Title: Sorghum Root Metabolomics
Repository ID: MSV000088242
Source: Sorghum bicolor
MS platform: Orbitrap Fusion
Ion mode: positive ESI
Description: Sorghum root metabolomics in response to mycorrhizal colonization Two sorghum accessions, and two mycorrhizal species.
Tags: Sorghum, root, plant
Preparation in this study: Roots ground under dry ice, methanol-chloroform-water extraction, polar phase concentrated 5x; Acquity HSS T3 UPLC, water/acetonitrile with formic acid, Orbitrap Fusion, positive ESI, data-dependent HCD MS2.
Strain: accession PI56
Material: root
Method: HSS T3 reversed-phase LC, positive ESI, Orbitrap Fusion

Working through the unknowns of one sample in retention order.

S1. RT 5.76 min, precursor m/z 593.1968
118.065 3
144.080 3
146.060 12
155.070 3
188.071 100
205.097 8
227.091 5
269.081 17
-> No formula scored well. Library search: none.

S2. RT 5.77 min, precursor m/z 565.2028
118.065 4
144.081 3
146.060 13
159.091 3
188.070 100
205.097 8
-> Ranked ion formulas (unconfirmed): C26H33N2O12+ 0.60. Assuming C26H33N2O12+: fragment formulas: 205.097 C11H13N2O2+, 188.070 C11H10NO2+, 146.060 C9H8NO+. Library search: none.

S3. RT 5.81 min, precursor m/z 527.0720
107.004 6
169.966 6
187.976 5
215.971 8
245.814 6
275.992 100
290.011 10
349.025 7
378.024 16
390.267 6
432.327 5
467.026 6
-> No formula scored well. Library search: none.

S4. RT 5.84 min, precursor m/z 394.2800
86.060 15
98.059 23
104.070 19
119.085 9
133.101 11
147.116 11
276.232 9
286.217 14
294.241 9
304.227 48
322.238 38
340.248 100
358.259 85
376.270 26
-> Likely formula C19H39NO7 ([M+H]+, ion C19H40NO7+).

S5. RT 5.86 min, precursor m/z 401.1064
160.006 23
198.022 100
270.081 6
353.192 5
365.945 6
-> Ranked ion formulas (unconfirmed): C21H19ClFN2O3+ 0.38. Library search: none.

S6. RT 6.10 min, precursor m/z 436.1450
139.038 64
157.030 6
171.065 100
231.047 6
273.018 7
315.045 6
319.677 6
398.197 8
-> Likely formula C17H22O12 ([M+NH4]+, ion C17H26NO12+). A better scan would help confirm this.
Possible structures for C17H22O12 [M+NH4]+ (probability): COc1cc(OC2OC(COC(=O)CC(=O)O)C(O)C(O)C2O)cc(OC)c1O (in silico), p=0.14; COc1cc(O)cc(OC)c1OC1OC(COC(=O)CC(=O)O)C(O)C(O)C1O (in silico), p=0.05; none of these, p=0.81
Assigned peaks: 171.065 C8H11O4+; 139.038 C7H7O3+

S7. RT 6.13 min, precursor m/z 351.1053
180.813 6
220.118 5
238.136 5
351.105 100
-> Ion formula probably C15H20NaO8+. This ion alone may not settle the call.

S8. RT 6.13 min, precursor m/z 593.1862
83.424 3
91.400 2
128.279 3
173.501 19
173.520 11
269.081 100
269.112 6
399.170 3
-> Ion formula probably C28H33O14+.
Possible structures for C28H32O14 [M+H]+ (probability): COc1ccc(-c2coc3cc(OC4OC(CO)C(O)C(OC5OC(CO)C(O)C(O)C5O)C4O)ccc3c2=O)cc1, p=0.30; COc1ccc(-c2coc3cc(OC4OC(COC5OC(CO)C(O)C(O)C5O)C(O)C(O)C4O)ccc3c2=O)cc1, p=0.07; none of these, p=0.63
Assigned peaks: 269.081 C16H13O4+

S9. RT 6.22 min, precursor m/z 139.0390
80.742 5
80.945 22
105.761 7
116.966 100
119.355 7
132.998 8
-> Ion formula probably C7H7O3+. May be an in-source fragment. Some main peaks are unassigned, so the spectrum may be mixed.

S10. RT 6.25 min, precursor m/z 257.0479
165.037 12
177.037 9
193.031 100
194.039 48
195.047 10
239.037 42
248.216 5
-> Likely formula C11H12O5S ([M+H]+, ion C11H13O5S+).
Assigned peaks: 239.037 C11H11O4S+ (loss of H2O); 195.047 C10H11O2S+ (loss of CH2O3); 194.039 C10H10O2S+•; 193.031 C10H9O2S+ (loss of CH2O2 + H2O); 177.037 C10H9OS+ (loss of CH4O4); 165.037 C9H9OS+ (loss of C2H4O4)

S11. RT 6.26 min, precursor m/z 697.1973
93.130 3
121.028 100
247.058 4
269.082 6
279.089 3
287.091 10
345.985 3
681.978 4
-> Ion formula probably C31H37O18+.
Assigned peaks: 287.091 C16H15O5+; 121.028 C7H5O2+

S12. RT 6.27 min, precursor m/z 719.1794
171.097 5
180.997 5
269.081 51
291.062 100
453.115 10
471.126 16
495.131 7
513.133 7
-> Ion formula probably C31H36NaO18+. This ion alone may not settle the call.
Assigned peaks: 495.131 C17H28NaO15+; 453.115 C22H22NaO9+; 291.062 C16H12NaO4+; 269.081 C16H13O4+; 180.997 C4H5O8+

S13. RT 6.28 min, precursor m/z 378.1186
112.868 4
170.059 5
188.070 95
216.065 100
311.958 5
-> Likely formula C18H19NO8 ([M+H]+, ion C18H20NO8+).
Assigned peaks: 216.065 C12H10NO3+; 188.070 C11H10NO2+; 170.059 C11H8NO+

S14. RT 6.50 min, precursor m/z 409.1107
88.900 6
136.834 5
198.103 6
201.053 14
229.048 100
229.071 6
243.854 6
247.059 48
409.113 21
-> No formula scored well. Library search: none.

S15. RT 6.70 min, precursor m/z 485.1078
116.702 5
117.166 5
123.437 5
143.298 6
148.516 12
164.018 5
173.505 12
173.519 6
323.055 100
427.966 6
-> Ion formula probably C24H21O11+.
Possible structures for C24H20O11 [M+H]+ (probability): O=c1ccc2ccc(O)c(-c3c(OC4OC(CO)C(O)C(O)C4O)ccc4ccc(=O)oc34)c2o1, p=0.27; O=c1ccc2ccc(Oc3cc4oc(=O)ccc4cc3OC3OC(CO)C(O)C(O)C3O)cc2o1, p=0.04; none of these, p=0.69
Assigned peaks: 323.055 C18H11O6+

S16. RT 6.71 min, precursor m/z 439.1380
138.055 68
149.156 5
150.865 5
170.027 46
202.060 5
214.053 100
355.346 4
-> Fragments with one fitting formula: 138.055 C7H8NO2+. Ranked ion formulas (unconfirmed): C16H27N2O10S+ 0.31. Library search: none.

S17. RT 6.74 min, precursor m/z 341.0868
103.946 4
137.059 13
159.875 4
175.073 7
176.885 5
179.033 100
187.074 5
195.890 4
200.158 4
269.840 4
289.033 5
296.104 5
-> Likely formula C15H16O9 ([M+H]+, ion C15H17O9+). A better scan would help confirm this.
Possible structures for C15H16O9 [M+H]+ (probability): Esculin, O=c1ccc2cc(OC3OC(CO)C(O)C(O)C3O)c(O)cc2o1, p=0.30; none of these, p=0.70
Assigned peaks: 289.033 C14H9O7+ (loss of CH8O2); 179.033 C9H7O4+; 137.059 C8H9O2+

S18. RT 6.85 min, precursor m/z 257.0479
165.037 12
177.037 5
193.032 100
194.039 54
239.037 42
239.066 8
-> Likely formula C11H12O5S ([M+H]+, ion C11H13O5S+).
Assigned peaks: 239.037 C11H11O4S+ (loss of H2O); 194.039 C10H10O2S+•; 193.032 C10H9O2S+ (loss of CH2O2 + H2O); 177.037 C10H9OS+ (loss of CH4O4); 165.037 C9H9OS+ (loss of C2H4O4)

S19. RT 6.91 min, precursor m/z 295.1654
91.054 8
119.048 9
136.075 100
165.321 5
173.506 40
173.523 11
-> [M+H]+ of C15H22N2O4: H-Tyr-Leu-OH, CC(C)CC(NC(=O)C(N)Cc1ccc(O)cc1)C(=O)O, or an isomer much like it. Class: Carboxylic acids and derivatives.
Possible structures for C15H22N2O4 [M+H]+ (probability): H-Tyr-Leu-OH, CC(C)CC(NC(=O)C(N)Cc1ccc(O)cc1)C(=O)O, p=0.33; H-Tyr-Ile-OH, CCC(C)C(NC(=O)C(N)Cc1ccc(O)cc1)C(=O)O, p=0.09; none of these, p=0.58
Assigned peaks: 136.075 C8H10NO+; 119.048 C8H7O+; 91.054 C7H7+

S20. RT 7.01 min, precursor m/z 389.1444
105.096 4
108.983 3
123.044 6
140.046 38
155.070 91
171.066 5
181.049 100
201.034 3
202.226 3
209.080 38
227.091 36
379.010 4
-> Tentatively COc1cc(C(=O)CCOC2OC(CO)C(O)C(O)C2O)cc(OC)c1O or a related isomer (C17H24O10, [M+H]+).
Possible structures for C17H24O10 [M+H]+ (probability): COc1cc(C(=O)CCOC2OC(CO)C(O)C(O)C2O)cc(OC)c1O, p=0.22; none of these, p=0.78
Assigned peaks: 227.091 C11H15O5+; 209.080 C11H13O4+; 181.049 C9H9O4+; 171.066 C8H11O4+; 155.070 C8H11O3+; 140.046 C7H8O3+•; 123.044 C7H7O2+

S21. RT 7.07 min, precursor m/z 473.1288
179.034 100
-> Ion formula C20H25O13+; adduct and structure open. Class: Coumarins and derivatives. A better scan would help confirm this.
Assigned peaks: 179.034 C9H7O4+

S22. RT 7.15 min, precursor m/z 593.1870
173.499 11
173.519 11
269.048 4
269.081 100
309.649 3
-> Ion formula C28H33O14+; adduct and structure open.
Possible structures for C28H32O14 [M+H]+ (probability): COc1ccc(-c2coc3cc(OC4OC(CO)C(O)C(OC5OC(CO)C(O)C(O)C5O)C4O)ccc3c2=O)cc1, p=0.08; COc1ccc(-c2coc3cc(OC4OC(COC5OC(CO)C(O)C(O)C5O)C(O)C(O)C4O)ccc3c2=O)cc1, p=0.04; none of these, p=0.88
Assigned peaks: 269.081 C16H13O4+

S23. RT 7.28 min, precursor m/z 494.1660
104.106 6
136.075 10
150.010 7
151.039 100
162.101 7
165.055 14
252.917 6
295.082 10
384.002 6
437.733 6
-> Ion formula probably C23H28NO11+.
Assigned peaks: 165.055 C9H9O3+; 151.039 C8H7O3+

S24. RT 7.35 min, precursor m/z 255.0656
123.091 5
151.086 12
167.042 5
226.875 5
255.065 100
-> Ion formula probably C15H11O4+. May be an in-source fragment.

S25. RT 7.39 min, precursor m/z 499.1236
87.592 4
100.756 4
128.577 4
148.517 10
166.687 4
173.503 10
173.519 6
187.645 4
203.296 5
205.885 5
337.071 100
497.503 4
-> Ion formula probably C25H23O11+.
Assigned peaks: 337.071 C19H13O6+

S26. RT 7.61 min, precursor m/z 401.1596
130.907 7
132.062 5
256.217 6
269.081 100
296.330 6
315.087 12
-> Ion formula probably C22H25O7+.
Assigned peaks: 269.081 C16H13O4+

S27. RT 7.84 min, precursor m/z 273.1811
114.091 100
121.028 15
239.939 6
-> Likely formula C13H24N2O4 ([M+H]+, ion C13H25N2O4+). A better scan would help confirm this.
Assigned peaks: 121.028 C7H5O2+; 114.091 C6H12NO+

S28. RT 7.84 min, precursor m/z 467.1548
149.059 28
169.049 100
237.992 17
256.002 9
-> Ion formula probably C22H27O11+.
Assigned peaks: 169.049 C8H9O4+; 149.059 C9H9O2+

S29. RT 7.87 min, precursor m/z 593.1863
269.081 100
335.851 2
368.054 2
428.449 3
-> Ion formula probably C28H33O14+.
Possible structures for C28H32O14 [M+H]+ (probability): COc1ccc(-c2coc3cc(OC4OC(CO)C(O)C(OC5OC(CO)C(O)C(O)C5O)C4O)ccc3c2=O)cc1, p=0.23; COc1ccc(-c2coc3cc(OC4OC(COC5OC(CO)C(O)C(O)C5O)C(O)C(O)C4O)ccc3c2=O)cc1, p=0.08; none of these, p=0.69
Assigned peaks: 269.081 C16H13O4+
